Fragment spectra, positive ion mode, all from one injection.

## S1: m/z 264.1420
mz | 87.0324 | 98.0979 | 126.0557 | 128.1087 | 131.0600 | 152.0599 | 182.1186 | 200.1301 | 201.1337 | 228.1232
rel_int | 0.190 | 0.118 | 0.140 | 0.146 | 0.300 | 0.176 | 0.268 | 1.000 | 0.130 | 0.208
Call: Likely formula C11H21NO6 ([M+H]+, ion C11H22NO6+). tR 0.4 min.

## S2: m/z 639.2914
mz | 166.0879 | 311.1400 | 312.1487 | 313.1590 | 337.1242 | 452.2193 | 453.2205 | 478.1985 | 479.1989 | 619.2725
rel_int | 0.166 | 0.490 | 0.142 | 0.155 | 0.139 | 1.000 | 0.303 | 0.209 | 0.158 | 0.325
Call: Likely formula C33H40N4O9 ([M+H]+, ion C33H41N4O9+). What was isolated is the M+2 isotope of that ion. tR 3.4 min.

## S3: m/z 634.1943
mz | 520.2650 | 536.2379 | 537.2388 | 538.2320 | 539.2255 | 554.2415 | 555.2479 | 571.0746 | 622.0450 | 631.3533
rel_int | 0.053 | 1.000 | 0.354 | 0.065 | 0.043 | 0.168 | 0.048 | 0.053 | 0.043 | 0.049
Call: Best ion formula, uncertain: C34H28N5O8+. Another ion of the same compound would help confirm this. Some main peaks are unassigned, so the spectrum may be mixed. tR 4.0 min.

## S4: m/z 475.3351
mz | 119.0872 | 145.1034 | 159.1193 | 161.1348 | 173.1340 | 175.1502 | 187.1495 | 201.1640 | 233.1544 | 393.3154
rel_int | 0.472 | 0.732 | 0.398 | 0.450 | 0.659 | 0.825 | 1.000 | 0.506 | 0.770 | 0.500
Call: Likely formula C29H46O5 ([M+H]+, ion C29H47O5+). tR 5.2 min.

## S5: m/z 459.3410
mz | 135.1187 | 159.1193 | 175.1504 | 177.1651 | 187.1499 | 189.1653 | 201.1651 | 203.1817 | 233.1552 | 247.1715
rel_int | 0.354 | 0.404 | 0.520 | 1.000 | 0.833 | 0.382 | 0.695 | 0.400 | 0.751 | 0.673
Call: Likely formula C29H46O4 ([M+H]+, ion C29H47O4+). tR 6.7 min.

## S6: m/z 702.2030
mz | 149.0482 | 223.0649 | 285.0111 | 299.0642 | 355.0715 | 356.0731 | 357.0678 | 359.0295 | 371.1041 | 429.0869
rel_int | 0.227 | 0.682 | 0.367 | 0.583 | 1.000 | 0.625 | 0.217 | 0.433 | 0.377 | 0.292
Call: Reads as siloxane background ion. tR 9.5 min.

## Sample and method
Organism or sample type: Mus musculus
Instrument: maXis
This injection: material: feces; treatment: activating DREADD virus with C21; time: before C21; genotype: TH-Cre
